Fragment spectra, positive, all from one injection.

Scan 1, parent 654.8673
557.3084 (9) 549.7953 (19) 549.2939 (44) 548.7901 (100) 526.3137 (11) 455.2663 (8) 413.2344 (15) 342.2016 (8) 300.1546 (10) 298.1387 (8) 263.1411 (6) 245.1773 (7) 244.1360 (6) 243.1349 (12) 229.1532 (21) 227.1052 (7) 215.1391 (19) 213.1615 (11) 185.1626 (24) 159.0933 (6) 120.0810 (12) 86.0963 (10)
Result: Fragments with one fitting formula: 120.0810 C8H10N+, 86.0963 C5H12N+. Observed at 4.3 min.

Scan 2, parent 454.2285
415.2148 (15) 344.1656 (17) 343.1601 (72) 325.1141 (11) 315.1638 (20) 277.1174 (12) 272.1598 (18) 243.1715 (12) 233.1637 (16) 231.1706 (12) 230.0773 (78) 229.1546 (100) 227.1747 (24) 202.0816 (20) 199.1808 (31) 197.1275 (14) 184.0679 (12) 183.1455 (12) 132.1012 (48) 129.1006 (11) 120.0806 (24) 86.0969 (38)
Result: Fragments with one fitting formula: 132.1012 C6H14NO2+, 120.0806 C8H10N+. Possible markers: 120.0806 (phenylalanine immonium). Observed at 4.1 min.

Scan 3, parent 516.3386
498.3200 (31) 355.2790 (33) 287.1369 (33) 284.1911 (25) [C9H26N5O5+] 272.1696 (26) 254.1528 (28) [C17H20NO+] 233.1470 (56) 215.1376 (100) [C10H19N2O3+] 212.1389 (31) [C10H18N3O2+] 197.1280 (34) [C10H17N2O2+] 187.1403 (48) 183.1499 (25) 171.1151 (42) 159.0894 (34) 155.0832 (36) 143.1194 (74) 136.0748 (85) [C8H10NO+] 132.1006 (31) [C6H14NO2+] 129.1020 (83) [C6H13N2O+] 127.0841 (26) 120.0803 (81) [C8H10N+] 110.0707 (35) [C5H8N3+]
Result: Tentative composition C24H46N5O7+. This scan alone may not settle the call. (p = 0.76). Observed at 4.1 min.

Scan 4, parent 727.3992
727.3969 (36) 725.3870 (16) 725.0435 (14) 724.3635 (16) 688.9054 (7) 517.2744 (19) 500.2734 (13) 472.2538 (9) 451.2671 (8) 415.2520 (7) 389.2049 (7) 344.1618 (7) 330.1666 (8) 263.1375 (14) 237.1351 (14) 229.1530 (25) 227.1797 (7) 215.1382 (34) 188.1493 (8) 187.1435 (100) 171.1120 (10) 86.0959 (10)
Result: Fragments with one fitting formula: 171.1120 C8H15N2O2+, 86.0959 C5H12N+. Observed at 4.2 min.

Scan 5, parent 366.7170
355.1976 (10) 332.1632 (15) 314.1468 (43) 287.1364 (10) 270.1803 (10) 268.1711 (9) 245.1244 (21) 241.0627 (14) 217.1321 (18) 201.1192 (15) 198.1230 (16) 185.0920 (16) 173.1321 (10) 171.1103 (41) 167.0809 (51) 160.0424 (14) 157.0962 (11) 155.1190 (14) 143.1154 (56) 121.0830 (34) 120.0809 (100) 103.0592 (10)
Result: Fragments with one fitting formula: 120.0809 C8H10N+. Possible markers: 120.0809 (phenylalanine immonium). Observed at 4.2 min.

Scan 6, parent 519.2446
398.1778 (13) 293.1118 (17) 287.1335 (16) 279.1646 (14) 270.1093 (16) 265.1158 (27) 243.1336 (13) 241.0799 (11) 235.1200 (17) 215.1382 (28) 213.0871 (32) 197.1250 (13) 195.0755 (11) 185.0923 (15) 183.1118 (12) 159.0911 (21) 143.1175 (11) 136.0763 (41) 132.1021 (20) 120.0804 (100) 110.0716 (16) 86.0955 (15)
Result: Fragments with one fitting formula: 159.0911 C10H11N2+, 143.1175 C7H15N2O+, 132.1021 C6H14NO2+, 120.0804 C8H10N+, 86.0955 C5H12N+. Possible markers: 159.0911 (tryptophan immonium), 120.0804 (phenylalanine immonium), 86.0955 (leucine or isoleucine immonium). Observed at 4.1 min.

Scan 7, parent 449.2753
302.1453 (35) 275.1296 (12) 271.0752 (11) 263.1366 (19) 245.0735 (17) 233.1628 (14) 205.1020 (13) 197.1295 (24) 188.0720 (16) 177.1016 (13) [C10H13N2O+] 171.1127 (31) [C8H15N2O2+] 170.0610 (35) 166.0841 (31) [C7H10N4O+•] 159.0925 (25) 144.1217 (19) 143.1183 (88) [C7H15N2O+] 132.0826 (14) 130.0609 (14) [C4H8N3O2+] 120.0797 (100) [C8H10N+] 112.0852 (12) 110.0729 (21) 86.0966 (38) [C5H12N+]
Result: Tentative composition C23H37N4O5+. (p = 0.53). Observed at 4.2 min.

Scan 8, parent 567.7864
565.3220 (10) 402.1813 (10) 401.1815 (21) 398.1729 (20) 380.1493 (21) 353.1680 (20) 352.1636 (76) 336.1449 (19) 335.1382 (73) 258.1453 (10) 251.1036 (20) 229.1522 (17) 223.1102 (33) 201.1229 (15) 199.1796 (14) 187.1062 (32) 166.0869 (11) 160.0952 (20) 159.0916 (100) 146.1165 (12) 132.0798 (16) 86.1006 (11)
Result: Fragments with one fitting formula: 159.0916 C10H11N2+, 132.0798 C9H10N+. Possible markers: 159.0916 (tryptophan immonium). Observed at 4.3 min.

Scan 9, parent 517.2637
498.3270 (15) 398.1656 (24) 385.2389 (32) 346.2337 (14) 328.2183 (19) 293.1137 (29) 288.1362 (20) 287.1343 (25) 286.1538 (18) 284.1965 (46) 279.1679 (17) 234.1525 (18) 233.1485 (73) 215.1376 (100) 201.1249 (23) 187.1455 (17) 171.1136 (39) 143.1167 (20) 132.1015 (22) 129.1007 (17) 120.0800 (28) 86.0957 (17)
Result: Fragments with one fitting formula: 132.1015 C6H14NO2+, 120.0800 C8H10N+, 86.0957 C5H12N+. Possible markers: 120.0800 (phenylalanine immonium), 86.0957 (leucine or isoleucine immonium). Observed at 4.1 min.

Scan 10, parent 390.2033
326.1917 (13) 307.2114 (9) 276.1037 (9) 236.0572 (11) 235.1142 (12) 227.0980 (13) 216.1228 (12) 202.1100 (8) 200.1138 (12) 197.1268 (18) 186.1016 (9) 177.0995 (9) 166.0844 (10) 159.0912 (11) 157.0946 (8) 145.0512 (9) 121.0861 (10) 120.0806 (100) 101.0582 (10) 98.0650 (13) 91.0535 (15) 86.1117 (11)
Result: Fragments with one fitting formula: 159.0912 C10H11N2+, 120.0806 C8H10N+, 91.0535 C7H7+. Possible markers: 120.0806 (phenylalanine immonium), 91.0535 (benzyl or tropylium). Observed at 4.2 min.

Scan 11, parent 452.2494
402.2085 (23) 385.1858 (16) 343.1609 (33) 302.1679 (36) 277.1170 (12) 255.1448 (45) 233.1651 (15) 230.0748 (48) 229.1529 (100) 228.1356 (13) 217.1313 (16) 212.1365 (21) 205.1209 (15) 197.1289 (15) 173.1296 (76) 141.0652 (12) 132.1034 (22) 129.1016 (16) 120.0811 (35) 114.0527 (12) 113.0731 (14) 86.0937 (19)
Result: Tentative composition C20H38NO10+. This spectrum alone may not be enough to confirm it. Much of the strong signal is not assigned to this ion. Observed at 4.1 min.

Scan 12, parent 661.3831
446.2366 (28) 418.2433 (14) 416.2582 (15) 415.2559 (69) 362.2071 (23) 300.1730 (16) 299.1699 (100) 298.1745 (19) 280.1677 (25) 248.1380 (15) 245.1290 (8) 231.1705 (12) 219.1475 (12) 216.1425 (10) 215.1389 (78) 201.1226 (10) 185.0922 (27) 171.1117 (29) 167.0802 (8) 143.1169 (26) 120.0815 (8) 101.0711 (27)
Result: Fragments with one fitting formula: 101.0711 C4H9N2O+. Observed at 4.1 min.

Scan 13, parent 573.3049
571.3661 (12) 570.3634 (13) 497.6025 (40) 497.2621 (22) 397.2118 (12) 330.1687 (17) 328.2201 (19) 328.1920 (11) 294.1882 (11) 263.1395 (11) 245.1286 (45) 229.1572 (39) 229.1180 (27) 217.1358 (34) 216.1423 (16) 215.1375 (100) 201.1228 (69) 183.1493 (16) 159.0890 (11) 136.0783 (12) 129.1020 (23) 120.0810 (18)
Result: Fragments with one fitting formula: 129.1020 C6H13N2O+, 120.0810 C8H10N+. Possible markers: 120.0810 (phenylalanine immonium). Observed at 4.1 min.

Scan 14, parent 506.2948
329.1439 (21) [C13H21N4O6+] 302.1497 (32) [C16H20N3O3+] 282.1759 (23) [C9H24N5O5+] 251.1518 (15) [C14H21NO3+•] 243.1260 (19) 230.1177 (15) [C14H16NO2+] 229.1203 (17) [C13H15N3O+•] 228.1375 (15) [C15H18NO+] 221.0999 (15) 202.1292 (27) [C7H16N5O2+] 201.1211 (100) 200.1380 (89) [C9H18N3O2+] 188.1424 (15) [C13H18N+] 188.0668 (14) [C6H10N3O4+] 187.1425 (21) 183.1159 (33) [C14H15+] 166.0857 (22) [C9H12NO2+] 159.0912 (21) [C10H11N2+] 155.0841 (23) [C12H11+] 129.1013 (32) [C6H13N2O+] 120.0809 (93) [C8H10N+] 86.0957 (47) [C5H12N+]
Result: Tentative composition C25H40N5O6+. This scan alone may not settle the call. (p = 0.64). Observed at 4.2 min.

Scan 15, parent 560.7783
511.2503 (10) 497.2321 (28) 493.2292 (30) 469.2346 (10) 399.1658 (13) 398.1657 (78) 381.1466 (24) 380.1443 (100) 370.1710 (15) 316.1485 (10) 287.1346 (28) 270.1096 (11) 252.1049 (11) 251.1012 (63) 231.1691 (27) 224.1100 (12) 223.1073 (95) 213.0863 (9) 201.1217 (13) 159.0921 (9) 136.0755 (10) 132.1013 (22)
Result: Fragments with one fitting formula: 136.0755 C8H10NO+, 132.1013 C6H14NO2+. Observed at 4.1 min.

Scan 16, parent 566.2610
380.1429 (14) [C17H22N3O7+] 335.1377 (78) [C20H19N2O3+] 287.1365 (13) 274.1117 (13) 263.1403 (16) [C17H17N3+•] 251.1008 (19) 245.1847 (13) [C12H25N2O3+] 226.1208 (13) [C13H14N4+•] 215.1362 (20) 215.1032 (12) 214.1189 (15) 201.1217 (16) 187.1057 (32) 185.1292 (15) 159.0912 (100) [C10H11N2+] 136.0762 (23) [C8H10NO+] 132.0800 (34) [C9H10N+] 130.0658 (13) 129.1033 (21) 120.0798 (29) [C8H10N+] 110.0714 (13) [C5H8N3+] 104.0526 (13)
Result: Tentative composition C29H36N5O7+. This scan alone may not settle the call. (p = 0.73). Observed at 4.3 min.

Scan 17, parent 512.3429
268.1646 (43) [C13H22N3O3+] 245.1831 (18) 240.1701 (18) [C12H22N3O2+] 229.1549 (17) [C11H21N2O3+] 216.1405 (10) 215.1385 (13) [C10H19N2O3+] 211.1516 (13) 201.1201 (17) 199.1838 (13) 199.1177 (11) [C8H15N4O2+] 198.1255 (11) 189.0817 (10) 183.1504 (15) 159.0895 (22) 155.0801 (100) [C7H11N2O2+] 141.1015 (13) [C7H13N2O+] 136.0772 (15) 129.1027 (33) [C6H13N2O+] 127.0856 (28) [C6H11N2O+] 120.0786 (19) 116.0692 (10) 86.0960 (24) [C5H12N+]
Result: Tentative composition C25H46N5O6+. (p = 0.70). Observed at 4.1 min.
Ranked candidates for C25H45N5O6 [M+H]+: CCC(C)C(NC(=O)C(NC(=O)C(CC(C)C)NC(=O)C1CCCN1C(=O)CN)C(C)CC)C(=O)O (in silico), p=10% | CCC(C)C(NC(=O)C(CC(C)C)NC(=O)CNC(=O)C1CCCN1C(=O)C(N)CC(C)C)C(=O)O (in silico), p=3% | none of these, p=87%

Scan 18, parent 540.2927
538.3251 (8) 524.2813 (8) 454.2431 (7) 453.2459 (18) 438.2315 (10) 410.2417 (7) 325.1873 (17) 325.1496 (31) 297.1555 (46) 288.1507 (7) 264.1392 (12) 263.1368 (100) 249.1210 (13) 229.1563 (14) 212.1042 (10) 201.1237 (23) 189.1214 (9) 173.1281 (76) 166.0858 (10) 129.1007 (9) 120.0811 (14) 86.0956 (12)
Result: Fragments with one fitting formula: 173.1281 C8H17N2O2+, 86.0956 C5H12N+. Observed at 4.1 min.

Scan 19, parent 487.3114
363.1704 (12) 337.2343 (13) [C18H31N3O3+•] 263.1364 (14) 245.1841 (21) 243.1327 (50) [C11H19N2O4+] 216.1458 (16) 215.1395 (100) 213.0875 (14) 199.1802 (13) [C11H23N2O+] 197.1287 (50) [C10H17N2O2+] 171.1128 (15) [C8H15N2O2+] 169.1367 (19) 159.1069 (14) 159.0897 (18) 146.1175 (12) [C7H16NO2+] 132.1003 (21) 130.0630 (14) 129.1038 (32) 120.0800 (59) [C8H10N+] 102.0548 (24) [C4H8NO2+] 86.0962 (12) [C5H12N+] 84.0773 (13)
Result: Tentative composition C23H43N4O7+. (p = 0.55). Observed at 4.1 min.

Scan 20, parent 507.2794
483.2569 (4) 280.1771 (4) 279.1679 (12) 263.1336 (5) [C9H19N4O5+] 230.1171 (5) [C14H16NO2+] 230.0819 (4) 229.1516 (6) 229.1185 (22) [C10H17N2O4+] 202.1262 (10) 201.1226 (100) [C9H17N2O3+] 199.1794 (4) 188.0695 (4) 183.1085 (9) [C4H15N4O4+] 171.1124 (4) 166.0876 (5) 156.1009 (4) 130.0690 (5) 129.1006 (7) 121.0833 (4) 120.0808 (35) [C8H10N+] 102.0567 (4) 86.0953 (7) [C5H12N+]
Result: Tentatively CC(C)CC(NC(=O)C(NC(=O)C(N)CCC(=O)O)C(C)C)C(=O)NC(Cc1ccccc1)C(=O)O or a related isomer (C25H38N4O7, [M+H]+). Class: Polypeptides. (p = 0.52). Observed at 4.3 min.

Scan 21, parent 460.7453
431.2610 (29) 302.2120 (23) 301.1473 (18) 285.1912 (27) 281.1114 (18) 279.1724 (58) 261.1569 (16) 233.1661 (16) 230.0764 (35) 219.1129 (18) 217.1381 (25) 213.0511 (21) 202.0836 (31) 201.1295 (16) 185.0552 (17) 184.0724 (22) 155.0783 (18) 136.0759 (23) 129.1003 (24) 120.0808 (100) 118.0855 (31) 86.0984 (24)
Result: Fragments with one fitting formula: 136.0759 C8H10NO+, 120.0808 C8H10N+, 118.0855 C5H12NO2+. Possible markers: 136.0759 (tyrosine immonium), 120.0808 (phenylalanine immonium). Observed at 4.2 min.

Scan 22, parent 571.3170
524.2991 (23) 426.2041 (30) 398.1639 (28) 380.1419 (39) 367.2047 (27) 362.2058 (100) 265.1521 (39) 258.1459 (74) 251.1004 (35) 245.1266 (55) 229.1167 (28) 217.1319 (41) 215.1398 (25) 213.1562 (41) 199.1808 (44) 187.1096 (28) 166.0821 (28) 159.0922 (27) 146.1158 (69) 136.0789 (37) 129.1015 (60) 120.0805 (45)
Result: Fragments with one fitting formula: 129.1015 C6H13N2O+, 120.0805 C8H10N+. Possible markers: 120.0805 (phenylalanine immonium). Observed at 4.3 min.

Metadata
Organism: Homo sapiens
Acquired on: maXis
Preparation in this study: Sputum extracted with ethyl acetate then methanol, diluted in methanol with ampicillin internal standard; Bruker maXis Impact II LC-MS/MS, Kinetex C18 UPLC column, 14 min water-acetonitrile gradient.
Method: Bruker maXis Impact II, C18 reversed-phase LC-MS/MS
Clinical group: cystic fibrosis
Material: sputum
Extract: ethyl acetate and methanol
Data set: Longitudinal CF Sputum Samples
